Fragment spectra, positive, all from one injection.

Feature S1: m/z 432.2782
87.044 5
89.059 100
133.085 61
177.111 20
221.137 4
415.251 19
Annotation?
Neutral losses: NH3 to 415.251. Assigned ions: 133.085 C6H13O3+, 89.059 C4H9O2+. [M+NH4]+ of C18H38O10, probably Nonaethylene glycol, OCCOCCOCCOCCOCCOCCOCCOCCOCCO. Class: Organooxygen compounds. (p = 0.88). Eluted at 3.6 min.
Chance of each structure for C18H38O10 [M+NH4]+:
Nonaethylene glycol, OCCOCCOCCOCCOCCOCCOCCOCCOCCO (0.88)
other (0.12)

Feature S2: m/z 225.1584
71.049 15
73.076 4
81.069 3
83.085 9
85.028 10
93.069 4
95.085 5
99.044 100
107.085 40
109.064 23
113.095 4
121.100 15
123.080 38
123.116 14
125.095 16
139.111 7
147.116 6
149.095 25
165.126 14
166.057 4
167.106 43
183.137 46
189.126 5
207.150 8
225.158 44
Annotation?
C12H21N2O2+; most likely C12H20N2O2 as [M+H]+. No structure assigned. (p = 0.79). Eluted at 3.5 min.

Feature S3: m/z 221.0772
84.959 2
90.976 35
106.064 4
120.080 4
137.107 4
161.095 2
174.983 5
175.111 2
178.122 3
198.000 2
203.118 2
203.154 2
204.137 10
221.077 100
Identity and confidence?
Unassigned. Eluted at 3.5 min.

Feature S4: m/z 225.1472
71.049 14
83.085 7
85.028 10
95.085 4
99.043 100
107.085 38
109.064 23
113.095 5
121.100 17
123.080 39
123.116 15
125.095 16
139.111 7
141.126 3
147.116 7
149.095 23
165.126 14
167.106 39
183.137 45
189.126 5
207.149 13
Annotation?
Neutral losses: C2H2O to 183.137, C2H4O2 to 165.126. Main product ions: 183.137 C11H19O2+, 167.106 C10H15O2+, 123.080 C8H11O+, 109.064 C7H9O+, 107.085 C8H11+, 99.043 C5H7O2+. C13H21O3+; most likely C13H20O3 as [M+H]+. No structure assigned. (p = 0.84). Eluted at 3.5 min.

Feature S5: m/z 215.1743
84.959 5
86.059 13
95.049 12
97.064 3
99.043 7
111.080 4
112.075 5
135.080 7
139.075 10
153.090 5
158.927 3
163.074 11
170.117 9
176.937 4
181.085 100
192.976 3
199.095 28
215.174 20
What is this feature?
Tentative composition C11H23N2O2+. This ion alone may not settle the call. Much of the strong signal is not assigned to this ion. Eluted at 3.5 min.

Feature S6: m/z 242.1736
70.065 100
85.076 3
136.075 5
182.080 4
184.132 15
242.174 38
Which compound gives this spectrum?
Fragment formulas: 184.132 C10H18NO2+, 70.065 C4H8N+. C13H24NO3+; most likely C13H23NO3 as [M+H]+. No structure assigned. (p = 0.73). Eluted at 3.5 min.

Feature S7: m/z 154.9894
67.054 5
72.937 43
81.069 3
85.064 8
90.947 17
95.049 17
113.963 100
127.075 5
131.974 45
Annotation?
Likely inorganic or metal-containing ion. (p = 0.80). Eluted at 3.5 min.

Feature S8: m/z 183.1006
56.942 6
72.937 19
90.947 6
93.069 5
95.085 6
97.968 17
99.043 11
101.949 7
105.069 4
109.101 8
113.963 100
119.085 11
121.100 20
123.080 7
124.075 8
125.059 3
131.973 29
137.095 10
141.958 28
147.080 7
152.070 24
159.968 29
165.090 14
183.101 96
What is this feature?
Likely inorganic or metal-containing ion. (p = 0.80). Eluted at 3.5 min.

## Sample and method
Source given for the study: environmental samples
Extract: PPL solid-phase extraction
Method: laboratory 30
Material: algae extract
Title: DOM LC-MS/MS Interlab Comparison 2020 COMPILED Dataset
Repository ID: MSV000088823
